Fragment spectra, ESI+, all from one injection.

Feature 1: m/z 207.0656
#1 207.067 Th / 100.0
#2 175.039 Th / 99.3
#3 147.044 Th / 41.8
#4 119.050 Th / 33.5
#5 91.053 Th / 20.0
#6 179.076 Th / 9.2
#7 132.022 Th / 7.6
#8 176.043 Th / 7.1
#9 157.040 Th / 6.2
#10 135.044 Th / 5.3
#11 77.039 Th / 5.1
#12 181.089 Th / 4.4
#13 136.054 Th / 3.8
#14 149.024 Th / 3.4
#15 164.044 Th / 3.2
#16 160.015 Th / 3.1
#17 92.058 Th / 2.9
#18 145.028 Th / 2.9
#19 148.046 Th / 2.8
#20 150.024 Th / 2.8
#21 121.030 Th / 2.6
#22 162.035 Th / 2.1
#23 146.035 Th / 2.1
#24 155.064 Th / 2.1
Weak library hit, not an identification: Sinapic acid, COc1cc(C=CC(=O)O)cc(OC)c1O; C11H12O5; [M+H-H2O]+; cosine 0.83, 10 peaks. Tentative formulas, best first: C11H11O4+ 0.85. Losses from the precursor: CH4O to 175.039, C2H4O2 to 147.044. tR 183 s.

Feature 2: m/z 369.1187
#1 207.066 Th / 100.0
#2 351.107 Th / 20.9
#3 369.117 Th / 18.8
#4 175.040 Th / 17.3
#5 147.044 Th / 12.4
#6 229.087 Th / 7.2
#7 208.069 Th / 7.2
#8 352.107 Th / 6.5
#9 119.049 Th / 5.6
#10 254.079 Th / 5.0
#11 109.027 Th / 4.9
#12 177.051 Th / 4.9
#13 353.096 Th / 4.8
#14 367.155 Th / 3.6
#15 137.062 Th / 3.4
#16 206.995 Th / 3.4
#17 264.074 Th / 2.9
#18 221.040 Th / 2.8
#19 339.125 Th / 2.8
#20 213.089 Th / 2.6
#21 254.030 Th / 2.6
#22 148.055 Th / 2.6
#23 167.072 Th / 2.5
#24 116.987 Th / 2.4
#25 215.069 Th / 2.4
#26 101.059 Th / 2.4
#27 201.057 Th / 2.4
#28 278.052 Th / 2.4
Likely formula C17H20O9 ([M+H]+, ion C17H21O9+). tR 184 s.

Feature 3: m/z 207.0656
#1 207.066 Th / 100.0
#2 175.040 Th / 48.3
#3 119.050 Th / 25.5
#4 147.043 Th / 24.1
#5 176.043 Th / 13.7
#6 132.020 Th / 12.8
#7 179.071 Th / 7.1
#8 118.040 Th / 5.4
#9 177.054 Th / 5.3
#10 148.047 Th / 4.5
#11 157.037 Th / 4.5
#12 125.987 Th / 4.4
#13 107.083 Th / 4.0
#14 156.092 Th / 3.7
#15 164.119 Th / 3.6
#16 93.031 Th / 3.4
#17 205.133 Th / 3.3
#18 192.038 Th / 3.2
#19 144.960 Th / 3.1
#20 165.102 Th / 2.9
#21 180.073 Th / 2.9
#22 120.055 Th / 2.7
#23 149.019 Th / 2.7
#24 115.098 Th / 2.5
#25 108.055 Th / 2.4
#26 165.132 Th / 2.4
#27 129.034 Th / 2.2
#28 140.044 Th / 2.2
Composition C11H11O4+; not identified further. A better scan would help confirm this. tR 184 s.

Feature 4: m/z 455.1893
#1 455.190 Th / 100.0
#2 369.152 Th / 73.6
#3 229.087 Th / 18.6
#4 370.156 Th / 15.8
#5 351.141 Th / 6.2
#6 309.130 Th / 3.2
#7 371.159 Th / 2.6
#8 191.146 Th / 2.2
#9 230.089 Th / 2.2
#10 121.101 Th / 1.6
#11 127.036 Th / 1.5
Likely formula C20H32O10 ([M+Na]+, ion C20H32NaO10+). Confidence 0.85. tR 185 s.

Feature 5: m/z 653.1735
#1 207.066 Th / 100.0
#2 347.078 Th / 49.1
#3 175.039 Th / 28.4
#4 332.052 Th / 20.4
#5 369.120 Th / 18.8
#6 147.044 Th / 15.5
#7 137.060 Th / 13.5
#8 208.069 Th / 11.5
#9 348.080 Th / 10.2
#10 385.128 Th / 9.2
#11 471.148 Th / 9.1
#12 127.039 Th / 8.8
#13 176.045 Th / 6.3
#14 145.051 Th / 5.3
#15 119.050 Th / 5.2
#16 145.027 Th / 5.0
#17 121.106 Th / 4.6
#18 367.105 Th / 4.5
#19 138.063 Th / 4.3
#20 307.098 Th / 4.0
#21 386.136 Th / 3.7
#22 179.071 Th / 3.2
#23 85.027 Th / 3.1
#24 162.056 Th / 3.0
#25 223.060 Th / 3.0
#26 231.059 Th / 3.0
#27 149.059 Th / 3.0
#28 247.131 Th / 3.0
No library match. No confident formula. Fragments with one fitting formula: 137.060 C8H9O2+, 127.039 C6H7O3+. tR 185 s.

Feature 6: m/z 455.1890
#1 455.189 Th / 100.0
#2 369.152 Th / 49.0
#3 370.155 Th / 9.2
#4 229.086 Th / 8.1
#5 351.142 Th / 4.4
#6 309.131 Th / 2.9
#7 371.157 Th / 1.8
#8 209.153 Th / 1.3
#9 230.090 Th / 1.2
Likely formula C20H32O10 ([M+Na]+, ion C20H32NaO10+). Confidence 0.85. tR 185 s.

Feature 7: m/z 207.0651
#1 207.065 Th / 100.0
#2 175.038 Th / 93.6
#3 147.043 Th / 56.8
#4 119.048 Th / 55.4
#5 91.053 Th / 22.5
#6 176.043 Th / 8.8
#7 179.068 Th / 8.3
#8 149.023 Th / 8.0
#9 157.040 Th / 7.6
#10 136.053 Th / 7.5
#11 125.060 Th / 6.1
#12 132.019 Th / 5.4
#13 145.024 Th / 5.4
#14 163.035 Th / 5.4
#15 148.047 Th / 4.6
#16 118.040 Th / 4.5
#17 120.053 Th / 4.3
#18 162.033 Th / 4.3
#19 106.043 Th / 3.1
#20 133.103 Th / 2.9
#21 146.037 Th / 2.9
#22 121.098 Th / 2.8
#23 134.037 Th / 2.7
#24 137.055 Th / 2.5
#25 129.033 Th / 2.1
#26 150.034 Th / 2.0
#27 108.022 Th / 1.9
[M+H-H2O]+ of C11H12O5; best candidate, uncertain: Sinapic acid, COc1cc(C=CC(=O)O)cc(OC)c1O. A better scan would help confirm this. Confidence 0.55. tR 187 s.
Candidates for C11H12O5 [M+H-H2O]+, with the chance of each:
  Sinapic acid, COc1cc(C=CC(=O)O)cc(OC)c1O (0.55)
  something else (0.45)

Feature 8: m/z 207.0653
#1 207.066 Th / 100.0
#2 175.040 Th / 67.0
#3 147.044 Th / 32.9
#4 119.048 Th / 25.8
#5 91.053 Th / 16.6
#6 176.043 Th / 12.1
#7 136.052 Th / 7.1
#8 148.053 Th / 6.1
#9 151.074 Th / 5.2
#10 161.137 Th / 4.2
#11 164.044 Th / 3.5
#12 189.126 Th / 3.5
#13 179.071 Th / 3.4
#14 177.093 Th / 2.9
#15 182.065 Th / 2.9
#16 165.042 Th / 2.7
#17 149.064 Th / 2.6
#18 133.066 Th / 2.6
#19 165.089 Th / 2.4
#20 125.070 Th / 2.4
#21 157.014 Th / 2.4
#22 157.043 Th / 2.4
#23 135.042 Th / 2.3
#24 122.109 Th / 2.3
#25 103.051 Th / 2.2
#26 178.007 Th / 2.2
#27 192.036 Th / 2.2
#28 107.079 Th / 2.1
Composition C11H11O4+; not identified further. A better scan would help confirm this. tR 188 s.

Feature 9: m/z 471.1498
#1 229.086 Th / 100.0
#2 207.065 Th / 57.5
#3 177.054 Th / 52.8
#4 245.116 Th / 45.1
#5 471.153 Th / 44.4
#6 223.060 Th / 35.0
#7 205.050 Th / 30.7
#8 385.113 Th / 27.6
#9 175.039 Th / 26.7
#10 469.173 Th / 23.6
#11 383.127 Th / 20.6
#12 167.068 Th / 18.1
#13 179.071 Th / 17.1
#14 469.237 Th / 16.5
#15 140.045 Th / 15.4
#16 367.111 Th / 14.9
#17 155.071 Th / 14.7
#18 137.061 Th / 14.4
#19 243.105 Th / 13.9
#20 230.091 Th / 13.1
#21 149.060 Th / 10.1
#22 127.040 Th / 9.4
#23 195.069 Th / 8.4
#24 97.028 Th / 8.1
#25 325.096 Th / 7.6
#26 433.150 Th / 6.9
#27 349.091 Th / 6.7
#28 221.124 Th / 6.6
Best ion formula, uncertain: C21H27O12+. Confidence 0.58. tR 188 s.

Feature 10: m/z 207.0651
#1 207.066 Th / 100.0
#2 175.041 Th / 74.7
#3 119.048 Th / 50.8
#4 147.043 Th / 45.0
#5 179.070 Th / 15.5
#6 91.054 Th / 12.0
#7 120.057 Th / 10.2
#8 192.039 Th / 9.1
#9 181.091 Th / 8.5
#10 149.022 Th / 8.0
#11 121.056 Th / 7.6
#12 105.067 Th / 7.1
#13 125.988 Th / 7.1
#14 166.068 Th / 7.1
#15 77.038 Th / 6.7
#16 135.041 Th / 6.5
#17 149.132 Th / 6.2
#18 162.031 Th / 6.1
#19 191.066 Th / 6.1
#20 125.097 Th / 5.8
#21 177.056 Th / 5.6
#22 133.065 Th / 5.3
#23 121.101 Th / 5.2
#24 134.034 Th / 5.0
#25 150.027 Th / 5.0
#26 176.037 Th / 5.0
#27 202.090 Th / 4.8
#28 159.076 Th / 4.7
Composition C11H11O4+; not identified further. A better scan would help confirm this. Confidence 0.97. tR 189 s.

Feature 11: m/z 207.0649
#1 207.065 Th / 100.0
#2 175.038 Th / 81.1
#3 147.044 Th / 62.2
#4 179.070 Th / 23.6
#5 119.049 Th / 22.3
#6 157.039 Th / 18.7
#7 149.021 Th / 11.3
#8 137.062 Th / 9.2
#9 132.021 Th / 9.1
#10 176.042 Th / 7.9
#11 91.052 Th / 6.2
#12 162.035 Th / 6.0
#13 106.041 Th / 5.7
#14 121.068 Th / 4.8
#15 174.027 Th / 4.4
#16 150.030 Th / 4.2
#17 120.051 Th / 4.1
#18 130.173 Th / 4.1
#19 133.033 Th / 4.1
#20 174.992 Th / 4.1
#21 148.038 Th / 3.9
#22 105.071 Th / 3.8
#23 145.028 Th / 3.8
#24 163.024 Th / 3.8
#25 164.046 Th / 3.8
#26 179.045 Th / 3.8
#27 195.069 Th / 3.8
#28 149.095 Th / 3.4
Composition C11H11O4+; not identified further. A better scan would help confirm this. Confidence 0.98. tR 190 s.

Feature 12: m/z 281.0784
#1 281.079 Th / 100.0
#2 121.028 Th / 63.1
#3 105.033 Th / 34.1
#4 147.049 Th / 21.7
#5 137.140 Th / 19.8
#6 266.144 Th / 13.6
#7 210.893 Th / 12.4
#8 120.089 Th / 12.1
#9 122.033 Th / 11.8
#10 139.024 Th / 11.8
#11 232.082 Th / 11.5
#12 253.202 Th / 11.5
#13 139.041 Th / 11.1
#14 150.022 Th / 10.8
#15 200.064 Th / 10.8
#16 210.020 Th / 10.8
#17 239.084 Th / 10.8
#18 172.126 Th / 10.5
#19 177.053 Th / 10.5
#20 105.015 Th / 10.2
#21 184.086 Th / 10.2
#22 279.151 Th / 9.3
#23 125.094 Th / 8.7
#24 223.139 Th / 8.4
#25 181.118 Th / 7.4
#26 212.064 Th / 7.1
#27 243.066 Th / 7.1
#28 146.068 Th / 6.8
Best ion formula, uncertain: C15H14NaO4+. tR 191 s.

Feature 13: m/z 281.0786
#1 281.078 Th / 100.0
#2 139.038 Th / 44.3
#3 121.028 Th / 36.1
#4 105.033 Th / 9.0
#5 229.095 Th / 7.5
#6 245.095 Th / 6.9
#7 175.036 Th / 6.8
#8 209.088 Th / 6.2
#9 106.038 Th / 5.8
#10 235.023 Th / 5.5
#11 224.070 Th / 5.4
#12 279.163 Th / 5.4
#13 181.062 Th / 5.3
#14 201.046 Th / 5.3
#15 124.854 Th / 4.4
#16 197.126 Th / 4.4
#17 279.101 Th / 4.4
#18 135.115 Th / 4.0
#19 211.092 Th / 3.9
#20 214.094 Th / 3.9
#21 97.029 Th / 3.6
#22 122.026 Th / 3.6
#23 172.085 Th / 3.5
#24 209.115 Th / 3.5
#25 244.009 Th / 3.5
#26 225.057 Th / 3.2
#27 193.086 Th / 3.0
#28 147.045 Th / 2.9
Best ion formula, uncertain: C15H14NaO4+. A better scan would help confirm this. tR 192 s.

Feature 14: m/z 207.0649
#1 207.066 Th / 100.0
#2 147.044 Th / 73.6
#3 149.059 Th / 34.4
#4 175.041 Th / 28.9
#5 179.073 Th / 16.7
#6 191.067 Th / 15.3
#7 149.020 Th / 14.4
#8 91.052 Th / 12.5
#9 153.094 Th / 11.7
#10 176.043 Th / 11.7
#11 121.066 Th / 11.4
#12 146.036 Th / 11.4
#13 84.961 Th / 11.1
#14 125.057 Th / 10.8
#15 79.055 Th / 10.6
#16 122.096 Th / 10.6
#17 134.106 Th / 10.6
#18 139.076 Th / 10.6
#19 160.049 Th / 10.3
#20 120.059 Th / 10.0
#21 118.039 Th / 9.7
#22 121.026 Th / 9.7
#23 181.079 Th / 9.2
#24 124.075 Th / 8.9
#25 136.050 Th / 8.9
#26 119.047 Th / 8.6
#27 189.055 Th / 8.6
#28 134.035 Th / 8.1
Composition C11H11O4+; not identified further. May be an in-source fragment. tR 193 s.

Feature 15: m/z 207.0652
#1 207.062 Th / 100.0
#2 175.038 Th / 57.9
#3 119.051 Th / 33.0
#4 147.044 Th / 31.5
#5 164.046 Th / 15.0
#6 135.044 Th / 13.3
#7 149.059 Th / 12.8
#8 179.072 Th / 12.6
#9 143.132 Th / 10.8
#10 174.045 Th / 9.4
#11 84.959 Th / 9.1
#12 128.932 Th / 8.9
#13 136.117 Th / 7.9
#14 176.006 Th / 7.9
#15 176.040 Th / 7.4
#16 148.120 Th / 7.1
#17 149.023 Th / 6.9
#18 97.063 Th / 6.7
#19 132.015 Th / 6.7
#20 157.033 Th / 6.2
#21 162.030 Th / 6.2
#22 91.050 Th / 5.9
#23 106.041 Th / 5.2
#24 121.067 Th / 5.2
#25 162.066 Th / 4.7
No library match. No confident formula. Losses from the precursor: CH4O to 175.038, C2H4O2 to 147.044. tR 195 s.

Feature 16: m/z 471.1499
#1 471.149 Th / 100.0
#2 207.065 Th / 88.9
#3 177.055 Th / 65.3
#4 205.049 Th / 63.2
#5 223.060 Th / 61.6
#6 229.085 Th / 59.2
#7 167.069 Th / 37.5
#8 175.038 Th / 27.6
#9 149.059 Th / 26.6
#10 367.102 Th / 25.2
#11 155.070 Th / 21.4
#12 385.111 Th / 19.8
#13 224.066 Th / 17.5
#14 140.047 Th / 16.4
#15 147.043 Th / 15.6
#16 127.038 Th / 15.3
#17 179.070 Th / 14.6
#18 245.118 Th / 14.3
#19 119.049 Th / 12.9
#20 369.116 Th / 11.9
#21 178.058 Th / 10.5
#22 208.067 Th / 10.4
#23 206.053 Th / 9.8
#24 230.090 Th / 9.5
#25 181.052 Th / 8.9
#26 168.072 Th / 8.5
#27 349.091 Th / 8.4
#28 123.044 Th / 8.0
Likely formula C21H26O12 ([M+H]+, ion C21H27O12+). Confidence 0.77. tR 195 s.
Candidates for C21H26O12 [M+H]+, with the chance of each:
  COc1cc(C=CC(=O)OCC2OC(OC3COC(=O)C3)C(O)C(O)C2O)cc(OC)c1O (in silico) (0.13)
  something else (0.87)

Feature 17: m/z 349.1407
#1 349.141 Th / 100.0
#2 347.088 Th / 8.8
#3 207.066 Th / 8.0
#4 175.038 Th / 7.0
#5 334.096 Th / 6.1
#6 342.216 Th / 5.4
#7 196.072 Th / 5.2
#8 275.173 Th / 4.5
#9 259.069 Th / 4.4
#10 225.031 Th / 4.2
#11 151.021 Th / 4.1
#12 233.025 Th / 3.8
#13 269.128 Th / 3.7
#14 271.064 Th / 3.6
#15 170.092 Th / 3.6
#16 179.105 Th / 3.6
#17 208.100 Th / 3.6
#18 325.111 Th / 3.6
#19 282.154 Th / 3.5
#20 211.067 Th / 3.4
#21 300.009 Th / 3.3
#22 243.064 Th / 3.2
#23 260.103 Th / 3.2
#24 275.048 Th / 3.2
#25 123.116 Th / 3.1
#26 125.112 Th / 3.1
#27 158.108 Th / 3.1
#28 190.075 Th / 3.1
Best ion formula, uncertain: C20H22NaO4+. A better scan would help confirm this. tR 196 s.

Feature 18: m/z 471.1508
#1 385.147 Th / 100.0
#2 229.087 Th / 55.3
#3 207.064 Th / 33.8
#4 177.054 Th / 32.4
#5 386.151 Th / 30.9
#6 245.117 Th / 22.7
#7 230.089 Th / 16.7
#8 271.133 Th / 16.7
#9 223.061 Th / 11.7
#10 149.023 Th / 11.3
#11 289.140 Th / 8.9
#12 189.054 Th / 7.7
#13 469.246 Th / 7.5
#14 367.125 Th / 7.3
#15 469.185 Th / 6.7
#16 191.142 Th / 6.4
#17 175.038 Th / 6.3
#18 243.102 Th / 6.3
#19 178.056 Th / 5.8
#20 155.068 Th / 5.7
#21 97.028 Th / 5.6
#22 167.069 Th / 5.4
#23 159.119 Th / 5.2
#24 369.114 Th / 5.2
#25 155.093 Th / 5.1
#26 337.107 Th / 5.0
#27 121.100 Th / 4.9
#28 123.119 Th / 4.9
Best ion formula, uncertain: C21H27O12+. A better scan would help confirm this. tR 198 s.

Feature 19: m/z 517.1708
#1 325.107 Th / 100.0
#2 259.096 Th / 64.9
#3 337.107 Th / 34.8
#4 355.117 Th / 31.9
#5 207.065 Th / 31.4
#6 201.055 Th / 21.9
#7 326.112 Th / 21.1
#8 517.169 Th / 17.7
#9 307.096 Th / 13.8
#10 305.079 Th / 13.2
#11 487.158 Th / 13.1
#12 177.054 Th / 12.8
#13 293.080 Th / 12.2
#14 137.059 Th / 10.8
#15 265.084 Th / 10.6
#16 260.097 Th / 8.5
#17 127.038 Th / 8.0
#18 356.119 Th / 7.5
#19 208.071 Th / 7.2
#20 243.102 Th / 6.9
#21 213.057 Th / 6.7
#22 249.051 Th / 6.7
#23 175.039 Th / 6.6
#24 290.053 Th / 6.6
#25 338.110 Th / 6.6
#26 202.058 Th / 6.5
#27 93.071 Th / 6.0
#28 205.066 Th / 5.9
Composition C26H29O11+; not identified further. A better scan would help confirm this. Confidence 0.91. tR 198 s.

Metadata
Organism: Citrus sinensis
MS platform: maXis 4G
Preparation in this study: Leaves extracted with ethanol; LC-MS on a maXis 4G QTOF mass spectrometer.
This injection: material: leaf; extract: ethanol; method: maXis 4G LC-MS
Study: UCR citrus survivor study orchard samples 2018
